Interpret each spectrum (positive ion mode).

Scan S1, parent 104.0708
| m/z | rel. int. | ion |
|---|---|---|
| 87.0442 | 100 | C4H7O2+ (NH3 lost) |
| 86.0966 | 52 |  |
| 86.0602 | 27 | C4H8NO+ (H2O lost) |
| 58.0656 | 20 | C3H8N+ (CH2O2 lost) |
| 79.0545 | 17 |  |
| 69.0339 | 17 | C4H5O+ (H2O + NH3 lost) |
| 95.0492 | 10 |  |
| 104.0707 | 9 | precursor |
| 97.0078 | 9 |  |
| 60.0561 | 6 |  |
| 87.0998 | 4 |  |
| 88.0476 | 4 |  |
| 69.0702 | 4 |  |
| 60.0449 | 3 |  |
| 61.0400 | 3 |  |
| 78.9972 | 2 |  |
Identity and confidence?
[M+H]+ of C4H9NO2, probably gamma-Aminobutyric acid, NCCCC(=O)O. Likely class: Carboxylic acids and derivatives. Retention time: 50 s.
Ranked candidates for C4H9NO2 [M+H]+: gamma-Aminobutyric acid, NCCCC(=O)O 0.81; not listed 0.19

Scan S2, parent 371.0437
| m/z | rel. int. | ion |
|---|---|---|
| 139.0394 | 100 | C7H7O3+ |
| 147.0444 | 20 | C9H7O2+ |
| 123.0443 | 19 | C7H7O2+ |
| 140.0427 | 8 |  |
| 165.0549 | 7 | C9H9O3+ |
| 203.0016 | 6 | C7H7O5S+ (C8H8O4 lost) |
| 291.0863 | 6 | C15H15O6+ (SO3 lost) |
| 207.0657 | 4 |  |
| 151.0393 | 3 |  |
| 371.0427 | 3 | precursor |
| 86.0965 | 3 |  |
| 70.0654 | 2 |  |
| 161.0599 | 2 |  |
| 287.0221 | 2 |  |
| 273.0755 | 2 |  |
Which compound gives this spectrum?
Likely formula C15H14O9S ([M+H]+, ion C15H15O9S+). Likely class: Flavonoids. Retention time: 129 s.
Ranked candidates for C15H14O9S [M+H]+: Catechin 3'-sulfate, O=S(=O)(O)Oc1cc(C2Oc3cc(O)cc(O)c3CC2O)ccc1O 0.06; Catechin 4'-sulfate, O=S(=O)(O)Oc1ccc(C2Oc3cc(O)cc(O)c3CC2O)cc1O 0.04; not listed 0.90

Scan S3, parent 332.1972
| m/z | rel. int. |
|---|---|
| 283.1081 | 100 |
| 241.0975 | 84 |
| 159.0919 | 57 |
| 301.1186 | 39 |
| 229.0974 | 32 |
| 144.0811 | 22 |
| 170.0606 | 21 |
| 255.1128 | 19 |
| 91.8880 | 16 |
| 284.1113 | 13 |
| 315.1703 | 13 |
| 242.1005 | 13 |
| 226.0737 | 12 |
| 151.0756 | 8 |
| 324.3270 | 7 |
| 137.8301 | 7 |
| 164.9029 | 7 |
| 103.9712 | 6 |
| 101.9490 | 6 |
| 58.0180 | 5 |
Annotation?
Likely formula C18H25N3O3 ([M+H]+, ion C18H26N3O3+). Some main peaks are unassigned, so the spectrum may be mixed. Retention time: 194 s.

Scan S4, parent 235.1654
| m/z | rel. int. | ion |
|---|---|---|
| 84.0810 | 100 | C5H10N+ (C5H13NO4 lost) |
| 86.0966 | 88 | C5H12N+ (C5H11NO4 lost) |
| 120.0810 | 48 | C8H10N+ (C2H13NO4 lost) |
| 235.1655 | 44 | precursor |
| 213.9234 | 41 |  |
| 182.1181 | 34 | C10H16NO2+ (2 H2O + NH3 lost) |
| 90.9768 | 33 |  |
| 199.1449 | 27 | C10H19N2O2+ (2 H2O lost) |
| 164.1074 | 26 | C10H14NO+ (H9NO3 lost) |
| 103.1232 | 22 | C5H15N2+ (C5H8O4 lost) |
| 193.9310 | 18 |  |
| 218.1391 | 18 | C10H20NO4+ (NH3 lost) |
| 181.1338 | 18 | C10H17N2O+ (3 H2O lost) |
| 211.9411 | 17 |  |
| 113.9640 | 14 |  |
| 74.0605 | 13 | C3H8NO+ (C7H15NO3 lost) |
| 200.1288 | 13 | C10H18NO3+ (H2O + NH3 lost) |
| 81.0337 | 12 | C5H5O+ (C5H18N2O3 lost) |
| 87.0999 | 11 |  |
| 218.1026 | 11 |  |
| 98.0604 | 11 | C5H8NO+ (C5H15NO3 lost) |
| 174.1489 | 9 | C9H20NO2+ (CH3NO2 lost) |
| 158.1180 | 9 | C8H16NO2+ (C2H7NO2 lost) |
| 201.7756 | 9 |  |
| 201.9243 | 9 |  |
| 145.1014 | 9 |  |
| 132.1026 | 8 | C6H14NO2+ (C4H9NO2 lost) |
| 95.0855 | 8 | C7H11+ (C3H12N2O4 lost) |
| 184.1245 | 8 |  |
| 217.1551 | 8 | C10H21N2O3+ (H2O lost) |
| 121.1017 | 8 | C9H13+ (CH10N2O4 lost) |
| 105.0701 | 7 | C8H9+ (C2H14N2O4 lost) |
| 96.8880 | 7 |  |
| 72.0812 | 6 | C4H10N+ (C6H13NO4 lost) |
| 57.0380 | 6 |  |
Best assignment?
Likely formula C10H22N2O4 ([M+H]+, ion C10H23N2O4+). Retention time: 39 s.
Ranked candidates for C10H22N2O4 [M+H]+: 1-(5-aminopentylamino)-3,4,5-trihydroxypentan-2-one, NCCCCCNCC(=O)C(O)C(O)CO 0.39; NCCCCCNCC1OC(O)C(O)C1O (in silico) 0.03; not listed 0.58

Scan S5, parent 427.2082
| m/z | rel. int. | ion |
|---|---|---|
| 343.1657 | 100 | C19H23N2O4+ (CH8O4 lost) |
| 120.0812 | 53 | C8H10N+ |
| 344.1692 | 30 |  |
| 198.0921 | 30 | C13H12NO+ |
| 391.1872 | 27 | C20H27N2O6+ (2 H2O lost) |
| 196.0974 | 26 | C10H14NO3+ |
| 171.0810 | 17 | C12H11O+ |
| 373.1767 | 17 | C20H25N2O5+ (3 H2O lost) |
| 246.1130 | 13 | C14H16NO3+ (C6H15NO5 lost) |
| 297.1609 | 13 | C18H21N2O2+ (C2H10O6 lost) |
| 265.1547 | 12 | C14H21N2O3+ (C6H10O5 lost) |
| 392.1886 | 10 |  |
| 264.1238 | 9 | C14H18NO4+ (C6H13NO4 lost) |
| 90.9768 | 8 |  |
| 417.4708 | 8 |  |
| 168.8845 | 8 |  |
| 281.3124 | 8 |  |
| 283.1967 | 8 |  |
| 127.8815 | 8 |  |
| 233.1949 | 7 |  |
| 366.9428 | 7 |  |
| 244.1176 | 7 | C11H18NO5+ (C9H13NO3 lost) |
| 73.0312 | 6 |  |
| 51.9405 | 5 |  |
What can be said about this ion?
Likely formula C20H30N2O8 ([M+H]+, ion C20H31N2O8+). Retention time: 96 s.
Ranked candidates for C20H30N2O8 [M+H]+: CC(C)C(NC(=O)C(Cc1ccccc1)NCC(=O)C(O)C(O)C(O)CO)C(=O)O (in silico) 0.19; not listed 0.81

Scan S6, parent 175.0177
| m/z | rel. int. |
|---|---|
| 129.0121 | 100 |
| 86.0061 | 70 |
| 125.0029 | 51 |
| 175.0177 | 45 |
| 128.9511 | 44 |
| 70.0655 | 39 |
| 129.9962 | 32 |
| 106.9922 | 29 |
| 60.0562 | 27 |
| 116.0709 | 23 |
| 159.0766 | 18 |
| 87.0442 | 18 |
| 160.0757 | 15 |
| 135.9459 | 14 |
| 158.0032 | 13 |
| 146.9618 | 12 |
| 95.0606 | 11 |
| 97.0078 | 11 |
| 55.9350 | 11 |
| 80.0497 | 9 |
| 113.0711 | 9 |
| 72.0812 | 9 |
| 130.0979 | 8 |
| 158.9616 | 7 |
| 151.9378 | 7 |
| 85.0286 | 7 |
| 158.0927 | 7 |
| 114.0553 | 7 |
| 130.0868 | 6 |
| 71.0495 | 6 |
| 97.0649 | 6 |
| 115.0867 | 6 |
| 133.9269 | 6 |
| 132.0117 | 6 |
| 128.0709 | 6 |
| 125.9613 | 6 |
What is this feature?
Precursor loses CH3NO to 129.9962, CH2O2 to 129.0121, SO3 to 95.0606. By mass alone: 95.0606 C5H7N2+, 87.0442 C4H7O2+, 85.0286 C4H5O2+, 80.0497 C5H6N+, 71.0495 C4H7O+. No confident formula. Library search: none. Retention time: 28 s.

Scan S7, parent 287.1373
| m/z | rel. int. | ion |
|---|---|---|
| 129.1026 | 100 | C6H13N2O+ (C8H7NaO2 lost) |
| 287.1369 | 38 | precursor |
| 72.0811 | 35 | C4H10N+ (piece *CCCCN) |
| 86.0966 | 32 | C5H12N+ |
| 90.9767 | 25 |  |
| 157.0974 | 21 | C7H13N2O2+ (C7H7NaO lost) |
| 132.1025 | 16 | C6H14NO2+ (C8H6NNaO lost) |
| 116.0710 | 15 | C5H10NO2+ (C9H10NNaO lost) |
| 70.0655 | 8 | C4H8N+ |
| 143.1186 | 7 | C7H15N2O+ (piece *C=CC(=O)NCCCCN) |
| 220.9353 | 7 |  |
| 264.8741 | 7 |  |
| 208.8835 | 6 |  |
| 236.8781 | 5 |  |
| 282.8840 | 4 |  |
| 226.8947 | 4 |  |
| 211.1006 | 4 |  |
| 254.8900 | 4 |  |
| 145.8438 | 3 |  |
| 54.0564 | 3 |  |
What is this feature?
[M+Na]+ of C14H20N2O3, probably Feruloylputrescine, COc1cc(C=CC(=O)NCCCCN)ccc1O. Another ion of the same compound would help confirm this. Retention time: 119 s.

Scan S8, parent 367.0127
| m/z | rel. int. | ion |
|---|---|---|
| 287.0552 | 100 | C15H11O6+ (SO3 lost) |
| 288.0585 | 15 |  |
| 367.0118 | 13 | precursor |
| 91.8892 | 5 |  |
| 163.0392 | 4 |  |
| 286.0481 | 4 |  |
| 360.8041 | 2 |  |
| 265.7983 | 2 |  |
Annotation?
Ion formula probably C15H11O9S+. Retention time: 203 s.

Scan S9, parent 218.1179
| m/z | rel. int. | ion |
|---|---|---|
| 105.0700 | 100 | C8H9+ (C5H7NO2 lost) |
| 82.9451 | 38 |  |
| 138.0553 | 14 | C7H8NO2+ (C6H8 lost) |
| 176.9722 | 14 |  |
| 106.0733 | 10 |  |
| 218.1189 | 10 | precursor |
| 106.0866 | 9 |  |
| 90.9770 | 8 |  |
| 202.0869 | 8 | C12H12NO2+ (CH4 lost) |
| 80.9480 | 8 |  |
| 88.0758 | 8 | C4H10NO+ (C9H6O lost) |
| 95.0859 | 7 | C7H11+ (C6H5NO2 lost) |
| 216.0627 | 7 |  |
| 155.1068 | 7 |  |
| 128.9513 | 7 |  |
| 111.0807 | 6 | C7H11O+ (C6H5NO lost) |
| 198.0897 | 6 |  |
| 164.8105 | 6 |  |
| 124.8888 | 6 |  |
| 97.9586 | 6 |  |
| 182.1610 | 6 |  |
| 97.0651 | 6 | C6H9O+ (C7H7NO lost) |
| 137.9480 | 5 |  |
| 54.0564 | 5 |  |
| 57.0195 | 5 |  |
Identity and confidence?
Ion formula probably C13H16NO2+. Retention time: 188 s.

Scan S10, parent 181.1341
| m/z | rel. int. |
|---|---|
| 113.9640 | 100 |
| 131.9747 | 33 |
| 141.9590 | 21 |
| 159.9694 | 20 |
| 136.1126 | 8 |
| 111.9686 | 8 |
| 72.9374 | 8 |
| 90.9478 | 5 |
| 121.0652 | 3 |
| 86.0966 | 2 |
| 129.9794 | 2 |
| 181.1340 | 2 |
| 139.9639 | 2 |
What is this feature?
Ion formula probably C10H17N2O+. This spectrum alone may not be enough to confirm it. Some main peaks are unassigned, so the spectrum may be mixed. Retention time: 112 s.

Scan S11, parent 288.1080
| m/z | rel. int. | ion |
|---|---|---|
| 72.0811 | 100 | C4H10N+ |
| 144.0658 | 62 | C6H10NO3+ (C6H8O4 lost) |
| 171.1494 | 56 |  |
| 97.0286 | 33 | C5H5O2+ (C7H13NO5 lost) |
| 252.0868 | 30 | C12H14NO5+ (2 H2O lost) |
| 86.0966 | 30 | C5H12N+ |
| 70.0655 | 25 | C4H8N+ |
| 199.1443 | 22 |  |
| 127.0394 | 20 | C6H7O3+ (C6H11NO4 lost) |
| 145.0975 | 20 |  |
| 206.0822 | 16 | C11H12NO3+ (CH6O4 lost) |
| 156.0659 | 15 | C7H10NO3+ (C5H8O4 lost) |
| 264.8733 | 15 |  |
| 173.0926 | 14 |  |
| 84.0810 | 13 | C5H10N+ |
| 109.0287 | 11 | C6H5O2+ (C6H13NO5 lost) |
| 175.1193 | 11 |  |
| 229.1010 | 10 |  |
| 240.0869 | 9 | C11H14NO5+ (CH4O2 lost) |
| 74.0604 | 9 | C3H8NO+ |
| 208.8835 | 9 |  |
| 129.1026 | 8 |  |
| 116.0709 | 8 | C5H10NO2+ (C7H8O5 lost) |
| 189.1239 | 8 |  |
| 118.0866 | 8 | C5H12NO2+ (C7H6O5 lost) |
| 100.0758 | 7 | C5H10NO+ (C7H8O6 lost) |
| 226.8941 | 7 |  |
| 128.0711 | 7 | C6H10NO2+ (C6H8O5 lost) |
| 90.9765 | 7 |  |
| 98.0601 | 7 | C5H8NO+ (C7H10O6 lost) |
| 236.8785 | 6 |  |
| 224.0916 | 6 | C11H14NO4+ (CH2O2 + H2O lost) |
| 270.0975 | 6 | C12H16NO6+ (H2O lost) |
| 159.0768 | 6 |  |
| 172.1532 | 5 |  |
| 196.0979 | 5 | C10H14NO3+ (C2H4O4 lost) |
Annotation?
Ion formula probably C12H18NO7+. Retention time: 27 s.

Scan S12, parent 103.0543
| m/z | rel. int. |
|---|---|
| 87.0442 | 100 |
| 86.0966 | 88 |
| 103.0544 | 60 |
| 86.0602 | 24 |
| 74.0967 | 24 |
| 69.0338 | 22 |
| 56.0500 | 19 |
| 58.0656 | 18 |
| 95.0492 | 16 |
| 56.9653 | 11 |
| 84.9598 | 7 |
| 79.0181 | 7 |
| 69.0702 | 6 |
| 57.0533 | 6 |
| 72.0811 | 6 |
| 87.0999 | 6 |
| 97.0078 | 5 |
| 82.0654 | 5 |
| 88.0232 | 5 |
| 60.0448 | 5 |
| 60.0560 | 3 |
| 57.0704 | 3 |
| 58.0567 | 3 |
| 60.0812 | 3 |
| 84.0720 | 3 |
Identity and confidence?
No confident formula. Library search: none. Retention time: 31 s.

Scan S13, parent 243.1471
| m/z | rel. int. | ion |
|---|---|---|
| 86.0966 | 100 | C5H12N+ (C8H8NNaO lost) |
| 243.1469 | 96 | precursor |
| 69.0702 | 10 | C5H9+ (C8H11N2NaO lost) |
| 119.0857 | 7 | C9H11+ (C4H9N2NaO lost) |
| 90.9076 | 7 |  |
| 95.0344 | 6 |  |
| 58.9577 | 6 |  |
| 53.0121 | 5 |  |
Best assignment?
[M+Na]+ of C13H20N2O; a weak lead is prilocaine, CCCNC(C)C(=O)Nc1ccccc1C or something close to it. Retention time: 107 s.
Ranked candidates for C13H20N2O [M+Na]+: prilocaine, CCCNC(C)C(=O)Nc1ccccc1C 0.48; not listed 0.52

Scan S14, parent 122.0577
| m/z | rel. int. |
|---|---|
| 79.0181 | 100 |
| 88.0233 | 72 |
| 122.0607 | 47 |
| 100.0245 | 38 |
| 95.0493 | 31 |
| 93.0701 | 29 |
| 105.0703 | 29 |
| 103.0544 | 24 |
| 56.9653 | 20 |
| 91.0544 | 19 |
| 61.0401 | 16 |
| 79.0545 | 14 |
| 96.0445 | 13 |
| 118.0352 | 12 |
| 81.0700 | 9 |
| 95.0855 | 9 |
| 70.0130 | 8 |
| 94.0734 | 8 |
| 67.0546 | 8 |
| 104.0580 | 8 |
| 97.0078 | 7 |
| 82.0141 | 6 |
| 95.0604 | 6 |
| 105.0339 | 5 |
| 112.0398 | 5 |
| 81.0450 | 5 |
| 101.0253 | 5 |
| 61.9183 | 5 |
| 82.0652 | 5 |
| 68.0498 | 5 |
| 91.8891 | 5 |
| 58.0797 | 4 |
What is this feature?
Likely formula C7H7NO ([M+H]+, ion C7H8NO+). Retention time: 35 s.

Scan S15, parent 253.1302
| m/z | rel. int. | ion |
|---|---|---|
| 253.1297 | 100 | precursor |
| 236.1031 | 20 | C11H14N3O3+ (NH3 lost) |
| 87.0442 | 18 | C4H7O2+ (C7H10N4O lost) |
| 122.0967 | 16 | C8H12N+ (C3H5N3O3 lost) |
| 120.0811 | 11 | C8H10N+ (C3H7N3O3 lost) |
| 194.0815 | 10 | C10H12NO3+ (CH5N3 lost) |
| 150.0919 | 9 | C9H12NO+ (C2H5N3O2 lost) |
| 90.9768 | 9 |  |
| 152.0347 | 9 | C7H6NO3+ (C4H11N3 lost) |
| 103.8614 | 7 |  |
| 96.9138 | 7 |  |
| 118.0865 | 6 | C5H12NO2+ (C6H5N3O lost) |
| 136.8609 | 6 |  |
| 75.1032 | 5 |  |
What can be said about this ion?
Likely formula C11H16N4O3 ([M+H]+, ion C11H17N4O3+). This scan alone may not settle the call. Retention time: 140 s.

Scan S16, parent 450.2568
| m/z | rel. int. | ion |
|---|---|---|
| 137.0463 | 100 | C5H5N4O+ |
| 450.2561 | 50 | precursor |
| 70.0657 | 23 | C4H8N+ |
| 288.2045 | 21 | C12H26N5O3+ (C6H10O5 lost) |
| 86.0969 | 11 | C5H12N+ |
| 72.0812 | 11 | C4H10N+ |
| 145.0499 | 10 | C6H9O4+ |
| 132.1027 | 9 | C6H14NO2+ |
| 84.0808 | 9 | C5H10N+ |
| 127.0394 | 9 | C6H7O3+ |
| 330.2128 | 9 |  |
| 414.2384 | 7 |  |
| 271.1763 | 7 | C12H23N4O3+ (C6H13NO5 lost) |
| 229.1299 | 7 | C9H17N4O3+ |
| 112.0874 | 6 | C5H10N3+ |
| 155.1928 | 6 |  |
| 85.0286 | 6 | C4H5O2+ |
| 103.9807 | 6 |  |
| 77.0994 | 5 |  |
| 54.0723 | 5 |  |
| 53.9393 | 5 |  |
What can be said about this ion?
Ion formula probably C18H36N5O8+. Another ion of the same compound would help confirm this. Retention time: 21 s.

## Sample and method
Source: Homo sapiens
Instrument: Q Exactive
Preparation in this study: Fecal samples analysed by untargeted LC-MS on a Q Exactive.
Material: feces
Clinical group: inflammatory bowel disease
Data set: IBD Stool Samples Metabolomics
